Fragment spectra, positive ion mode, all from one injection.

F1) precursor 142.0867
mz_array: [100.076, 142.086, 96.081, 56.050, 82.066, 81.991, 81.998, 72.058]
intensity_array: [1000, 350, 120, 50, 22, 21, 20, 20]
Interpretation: Ion C7H12NO2+, likely [M+H]+ of C7H11NO2; structure open. RT 6.0 min.
Peak assignments: 56.050 C3H6N+; 96.081 C6H10N+; 100.076 C5H10NO+; 142.086 C7H12NO2+ (precursor)

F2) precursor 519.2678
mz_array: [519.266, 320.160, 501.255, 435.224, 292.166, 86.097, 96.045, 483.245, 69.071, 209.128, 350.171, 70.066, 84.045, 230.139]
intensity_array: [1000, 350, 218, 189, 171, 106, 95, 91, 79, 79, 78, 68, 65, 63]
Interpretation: Fragments with one fitting formula: 96.045 C5H6NO+, 86.097 C5H12N+, 84.045 C4H6NO+, 70.066 C4H8N+, 69.071 C5H9+. Often a marker: 86.097 (leucine or isoleucine immonium), 84.045 (glutamate or glutamine fragment), 70.066 (proline immonium); isomers are possible. Formula: undetermined. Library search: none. RT 6.4 min.

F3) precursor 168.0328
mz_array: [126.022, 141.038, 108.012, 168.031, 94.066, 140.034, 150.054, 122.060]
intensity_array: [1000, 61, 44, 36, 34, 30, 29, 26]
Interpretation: [M+H]+ of C4H9NO4S; best candidate, uncertain: N-Acetyltaurine, CC(=O)NCCS(=O)(=O)O. RT 6.5 min.
Chance of each structure for C4H9NO4S [M+H]+: N-Acetyltaurine, CC(=O)NCCS(=O)(=O)O (0.66); not listed (0.34)
Peak assignments: 108.012 C2H6NO2S+; 126.022 C2H8NO3S+; 168.031 C4H10NO4S+ (precursor)

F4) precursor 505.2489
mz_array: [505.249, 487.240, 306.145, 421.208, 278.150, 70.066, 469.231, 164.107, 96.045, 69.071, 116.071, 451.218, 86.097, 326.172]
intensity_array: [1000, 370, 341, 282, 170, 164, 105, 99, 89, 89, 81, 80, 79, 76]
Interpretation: Neutral losses: H2O to 487.240, 3 H2O to 451.218. Fragments with one fitting formula: 116.071 C5H10NO2+, 96.045 C5H6NO+, 86.097 C5H12N+, 70.066 C4H8N+. Often a marker: 86.097 (leucine or isoleucine immonium), 70.066 (proline immonium); isomers are possible. Formula candidates: C25H37N4O5S+ (score 0.35, explains 91%); C19H38N4NaO10+ (score 0.15, explains 91%). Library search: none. RT 6.7 min.

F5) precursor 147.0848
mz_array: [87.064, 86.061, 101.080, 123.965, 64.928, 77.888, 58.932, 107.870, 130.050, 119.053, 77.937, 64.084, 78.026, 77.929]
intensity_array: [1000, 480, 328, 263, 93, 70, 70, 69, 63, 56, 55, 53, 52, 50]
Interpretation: Best ion formula, uncertain: C6H12NO3+. The selected precursor is its M+1 isotope peak. RT 6.7 min.

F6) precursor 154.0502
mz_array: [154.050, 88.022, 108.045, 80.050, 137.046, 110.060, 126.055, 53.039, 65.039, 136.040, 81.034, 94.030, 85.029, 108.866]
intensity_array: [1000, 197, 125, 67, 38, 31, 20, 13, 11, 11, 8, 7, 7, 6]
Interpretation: Ion C7H8NO3+, likely [M+H]+ of C7H7NO3; structure open. RT 7.2 min.
Peak assignments: 53.039 C4H5+; 65.039 C5H5+; 80.050 C5H6N+; 81.034 C5H5O+; 108.045 C6H6NO+; 110.060 C6H8NO+; 126.055 C6H8NO2+; 136.040 C7H6NO2+; 137.046 C7H7NO2+•; 154.050 C7H8NO3+ (precursor)

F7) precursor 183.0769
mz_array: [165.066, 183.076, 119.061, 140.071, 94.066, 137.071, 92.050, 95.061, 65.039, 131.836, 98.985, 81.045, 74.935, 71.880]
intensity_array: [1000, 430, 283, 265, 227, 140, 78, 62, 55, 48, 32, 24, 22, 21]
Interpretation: Best ion formula, uncertain: C8H11N2O3+. This spectrum alone may not be enough to confirm it. RT 7.2 min.
Peak assignments: 65.039 C5H5+; 92.050 C6H6N+; 94.066 C6H8N+; 95.061 C5H7N2+; 119.061 C7H7N2+; 137.071 C7H9N2O+; 140.071 C7H10NO2+; 165.066 C8H9N2O2+; 183.076 C8H11N2O3+ (precursor)

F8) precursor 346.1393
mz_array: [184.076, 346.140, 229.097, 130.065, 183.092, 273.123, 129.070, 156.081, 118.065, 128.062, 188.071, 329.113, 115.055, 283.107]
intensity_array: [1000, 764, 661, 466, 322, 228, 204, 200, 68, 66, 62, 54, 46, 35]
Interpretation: Formula candidates: C17H20N3O5+ (score 0.79, explains 97%). The first would be C17H19N3O5 as [M+H]+. If C17H20N3O5+: peaks explained: 329.113 C17H17N2O5+, 273.123 C15H17N2O3+, 229.097 C13H13N2O2+, 188.071 C11H10NO2+, 184.076 C12H10NO+, 183.092 C12H11N2+, 156.081 C11H10N+, 130.065 C9H8N+, 129.070 C10H9+, 118.065 C8H8N+, 115.055 C9H7+. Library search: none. RT 7.8 min.

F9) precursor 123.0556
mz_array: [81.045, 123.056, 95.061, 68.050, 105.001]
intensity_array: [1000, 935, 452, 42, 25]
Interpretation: Likely imidazole propionate, O=C(O)CCc1c[nH]cn1 (C6H8N2O2, [M+H-H2O]+). Likely class: Azoles. RT 7.8 min.
Chance of each structure for C6H8N2O2 [M+H-H2O]+: imidazole propionate, O=C(O)CCc1c[nH]cn1 (0.81); not listed (0.19)
Peak assignments: 68.050 C4H6N+; 81.045 C4H5N2+; 95.061 C5H7N2+; 123.056 C6H7N2O+ (precursor)

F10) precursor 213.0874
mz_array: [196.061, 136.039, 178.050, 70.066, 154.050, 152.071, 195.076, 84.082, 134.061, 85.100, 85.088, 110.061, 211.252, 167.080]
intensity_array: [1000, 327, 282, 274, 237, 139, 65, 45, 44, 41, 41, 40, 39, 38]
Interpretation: Neutral losses: NH3 to 196.061, H2O + NH3 to 178.050. Fragments with one fitting formula: 152.071 C8H10NO2+, 70.066 C4H8N+. Often a marker: 70.066 (proline immonium); isomers are possible. Formula: undetermined. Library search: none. RT 7.9 min.

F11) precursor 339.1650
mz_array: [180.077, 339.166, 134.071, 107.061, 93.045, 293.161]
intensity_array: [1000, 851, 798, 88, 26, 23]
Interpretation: Best ion formula, uncertain: C15H23N4O5+. RT 8.0 min.
Peak assignments: 107.061 C6H7N2+; 134.071 C7H8N3+; 180.077 C8H10N3O2+; 339.166 C15H23N4O5+ (precursor)

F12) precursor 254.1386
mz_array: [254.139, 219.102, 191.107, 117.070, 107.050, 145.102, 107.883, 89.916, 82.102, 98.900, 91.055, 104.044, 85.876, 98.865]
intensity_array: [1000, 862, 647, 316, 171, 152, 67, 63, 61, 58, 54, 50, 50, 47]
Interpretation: Best ion formula, uncertain: C13H20NO4+. This scan alone may not settle the call. RT 8.1 min.
Chance of each structure for C13H16O4 [M+NH4]+: Ibuprofen carboxy acid, CC(Cc1ccc(C(C)C(=O)O)cc1)C(=O)O (0.13); not listed (0.87)
Peak assignments: 91.055 C7H7+; 107.050 C7H7O+; 117.070 C9H9+; 145.102 C11H13+; 191.107 C12H15O2+; 219.102 C13H15O3+; 254.139 C13H20NO4+ (precursor)

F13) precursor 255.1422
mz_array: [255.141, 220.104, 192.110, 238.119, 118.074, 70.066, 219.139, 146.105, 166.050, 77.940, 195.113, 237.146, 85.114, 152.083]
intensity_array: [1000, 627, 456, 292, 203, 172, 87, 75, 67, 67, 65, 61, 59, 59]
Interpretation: Best ion formula, uncertain: C13H20NO4+. The selected precursor is its M+1 isotope peak. RT 8.1 min.

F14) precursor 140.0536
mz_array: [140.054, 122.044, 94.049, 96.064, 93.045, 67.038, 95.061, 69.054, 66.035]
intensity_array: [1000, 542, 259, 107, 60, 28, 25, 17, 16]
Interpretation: Composition C6H7N2O2+; not identified further. The selected precursor is its M+1 isotope peak. RT 8.2 min.

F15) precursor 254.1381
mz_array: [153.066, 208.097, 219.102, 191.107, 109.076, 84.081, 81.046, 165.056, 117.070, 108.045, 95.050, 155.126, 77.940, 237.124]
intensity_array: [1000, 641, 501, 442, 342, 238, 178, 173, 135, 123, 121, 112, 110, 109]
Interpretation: Neutral losses: H2O + NH3 to 219.102, C2H6O to 208.097. Fragments with one fitting formula: 117.070 C9H9+, 109.076 C6H9N2+, 95.050 C6H7O+, 84.081 C5H10N+, 81.046 C4H5N2+. Often a marker: 84.081 (lysine or pipecolate immonium); isomers are possible. Formula: undetermined. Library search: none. RT 8.4 min.

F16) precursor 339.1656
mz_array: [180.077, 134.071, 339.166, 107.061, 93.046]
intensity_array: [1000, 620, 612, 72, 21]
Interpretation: Best ion formula, uncertain: C15H23N4O5+. RT 8.5 min.
Peak assignments: 107.061 C6H7N2+; 134.071 C7H8N3+; 180.077 C8H10N3O2+; 339.166 C15H23N4O5+ (precursor)

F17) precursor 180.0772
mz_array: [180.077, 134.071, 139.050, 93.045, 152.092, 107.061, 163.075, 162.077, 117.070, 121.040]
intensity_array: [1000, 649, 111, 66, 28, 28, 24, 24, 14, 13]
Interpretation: Ion C8H10N3O2+, likely [M+H]+ of C8H9N3O2; structure open. RT 8.6 min.
Peak assignments: 93.045 C5H5N2+; 107.061 C6H7N2+; 134.071 C7H8N3+; 139.050 C6H7N2O2+; 180.077 C8H10N3O2+ (precursor)

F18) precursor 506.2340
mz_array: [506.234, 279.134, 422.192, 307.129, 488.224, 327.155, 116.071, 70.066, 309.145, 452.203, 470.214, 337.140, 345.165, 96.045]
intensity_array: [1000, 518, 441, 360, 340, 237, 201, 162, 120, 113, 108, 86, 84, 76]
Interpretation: Neutral losses: H2O to 488.224, 2 H2O to 470.214, 3 H2O to 452.203. Fragments with one fitting formula: 116.071 C5H10NO2+, 96.045 C5H6NO+, 70.066 C4H8N+. Often a marker: 70.066 (proline immonium); isomers are possible. Formula: undetermined. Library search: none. RT 9.2 min.

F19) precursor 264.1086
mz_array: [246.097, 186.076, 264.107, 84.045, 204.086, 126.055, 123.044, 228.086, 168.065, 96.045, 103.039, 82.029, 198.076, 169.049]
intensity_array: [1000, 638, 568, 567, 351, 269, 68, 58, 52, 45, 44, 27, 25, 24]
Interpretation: Ion C10H18NO7+, likely [M+H]+ of C10H17NO7; structure open. RT 9.2 min.
Peak assignments: 84.045 C4H6NO+; 96.045 C5H6NO+; 103.039 C4H7O3+; 123.044 C7H7O2+; 126.055 C6H8NO2+; 168.065 C8H10NO3+; 186.076 C8H12NO4+; 204.086 C8H14NO5+; 246.097 C10H16NO6+; 264.107 C10H18NO7+ (precursor)

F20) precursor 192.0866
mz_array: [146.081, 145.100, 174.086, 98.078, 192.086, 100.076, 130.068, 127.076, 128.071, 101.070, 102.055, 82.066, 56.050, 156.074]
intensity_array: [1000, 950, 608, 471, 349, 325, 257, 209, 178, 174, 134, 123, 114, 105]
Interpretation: Ion C7H14NO5+, likely [M+H]+ of C7H13NO5; structure open. Some main peaks are unassigned, so the spectrum may be mixed. RT 9.5 min.

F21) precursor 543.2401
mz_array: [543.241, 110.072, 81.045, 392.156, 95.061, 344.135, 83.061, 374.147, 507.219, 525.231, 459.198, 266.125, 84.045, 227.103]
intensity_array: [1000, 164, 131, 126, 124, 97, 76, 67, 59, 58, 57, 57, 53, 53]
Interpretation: Ion C22H35N6O10+, likely [M+H]+ of C22H34N6O10; structure open. RT 9.6 min.
Chance of each structure for C22H34N6O10 [M+H]+: NC(=O)CCC(NC(=O)C(Cc1cnc[nH]1)NCC(=O)C(O)C(O)C(O)CO)C(=O)N1CCCC1C(=O)O (in silico) (0.21); not listed (0.79)
Peak assignments: 81.045 C4H5N2+; 83.061 C4H7N2+; 84.045 C4H6NO+; 95.061 C5H7N2+; 110.072 C5H8N3+; 227.103 C10H15N2O4+; 344.135 C15H22NO8+; 374.147 C16H24NO9+; 507.219 C22H31N6O8+; 525.231 C22H33N6O9+; 543.241 C22H35N6O10+ (precursor)

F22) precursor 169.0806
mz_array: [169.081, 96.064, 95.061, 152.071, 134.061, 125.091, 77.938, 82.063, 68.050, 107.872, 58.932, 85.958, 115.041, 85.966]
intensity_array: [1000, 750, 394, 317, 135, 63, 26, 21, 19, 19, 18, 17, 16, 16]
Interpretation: Composition C7H10N3O2+; not identified further. The selected precursor is its M+1 isotope peak. RT 10.3 min.

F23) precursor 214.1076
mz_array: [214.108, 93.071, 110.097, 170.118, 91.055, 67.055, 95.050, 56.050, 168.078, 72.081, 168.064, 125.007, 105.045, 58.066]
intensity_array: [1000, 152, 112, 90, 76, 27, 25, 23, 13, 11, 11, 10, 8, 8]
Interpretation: Best ion formula, uncertain: C10H16NO4+. RT 10.8 min.
Peak assignments: 56.050 C3H6N+; 58.066 C3H8N+; 67.055 C5H7+; 72.081 C4H10N+; 91.055 C7H7+; 93.071 C7H9+; 95.050 C6H7O+; 110.097 C7H12N+; 170.118 C9H16NO2+; 214.108 C10H16NO4+ (precursor)

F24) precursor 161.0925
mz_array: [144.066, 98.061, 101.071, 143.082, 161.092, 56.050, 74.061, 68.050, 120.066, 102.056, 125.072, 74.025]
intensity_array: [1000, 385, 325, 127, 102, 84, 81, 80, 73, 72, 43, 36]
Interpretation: [M+H]+ of C6H12N2O3; best candidate, uncertain: 2-acetamido-4-aminobutanoic acid, CC(=O)NC(CCN)C(=O)O. RT 11.2 min.
Chance of each structure for C6H12N2O3 [M+H]+: 2-acetamido-4-aminobutanoic acid, CC(=O)NC(CCN)C(=O)O (0.60); 4-Acetamido-2-aminobutanoic acid, CC(=O)NCCC(N)C(=O)O (0.05); not listed (0.35)
Peak assignments: 56.050 C3H6N+; 68.050 C4H6N+; 74.061 C3H8NO+; 98.061 C5H8NO+; 101.071 C4H9N2O+; 102.056 C4H8NO2+; 120.066 C4H10NO3+; 125.072 C6H9N2O+; 143.082 C6H11N2O2+; 144.066 C6H10NO3+; 161.092 C6H13N2O3+ (precursor)

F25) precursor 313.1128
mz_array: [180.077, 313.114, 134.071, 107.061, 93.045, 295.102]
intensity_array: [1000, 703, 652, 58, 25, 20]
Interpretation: Fragments with one fitting formula: 134.071 C7H8N3+, 107.061 C6H7N2+. Formula candidates: C10H18N4NaO6+ (score 0.10, explains 95%). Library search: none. RT 11.3 min.

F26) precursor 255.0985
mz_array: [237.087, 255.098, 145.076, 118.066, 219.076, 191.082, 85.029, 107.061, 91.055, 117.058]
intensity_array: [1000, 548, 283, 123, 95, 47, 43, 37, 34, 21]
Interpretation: Neutral losses: H2O to 237.087. Fragments with one fitting formula: 145.076 C9H9N2+, 118.066 C8H8N+. Formula: undetermined. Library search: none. RT 11.5 min.

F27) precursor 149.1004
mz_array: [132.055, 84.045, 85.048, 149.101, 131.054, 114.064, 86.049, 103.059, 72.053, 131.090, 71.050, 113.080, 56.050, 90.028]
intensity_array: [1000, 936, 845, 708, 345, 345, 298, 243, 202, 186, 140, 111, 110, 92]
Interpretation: Neutral losses: H2O + NH3 to 114.064. Formula: undetermined. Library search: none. The spectrum may be mixed. RT 11.5 min.

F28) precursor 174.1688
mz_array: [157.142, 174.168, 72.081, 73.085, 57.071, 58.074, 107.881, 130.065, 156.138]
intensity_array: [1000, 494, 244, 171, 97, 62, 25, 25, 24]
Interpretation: Best ion formula, uncertain: C9H21N2O+. The selected precursor is its M+1 isotope peak. RT 12.4 min.

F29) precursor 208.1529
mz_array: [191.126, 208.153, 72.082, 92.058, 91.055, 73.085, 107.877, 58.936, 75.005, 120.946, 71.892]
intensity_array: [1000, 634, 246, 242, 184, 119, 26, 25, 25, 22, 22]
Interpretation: Composition C12H19N2O+; not identified further. The selected precursor is its M+1 isotope peak. RT 12.7 min.

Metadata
Sample origin: Homo sapiens
Instrument: Thermo Q Exactive HF hybrid Orbitrap
Study design: Global polar stool metabolomics in children at high risk of peanut allergy, comparing those who developed peanut allergy with those who stayed tolerant. Stool was sampled in infancy and again in mid-childhood from the same children.
Preparation in this study: Stool polar metabolite extraction at 10 mg/mL; HILIC (SeQuant ZIC-pHILIC) LC-MS/MS on Thermo Q Exactive HF with data-dependent acquisition.
Run details: material: feces; clinical group: not peanut allergic (tolerant); time: infancy; allergic infant: Tolerant infant
Data set: Stool global metabolite levels in peanut allergy (Part 2)
Accession: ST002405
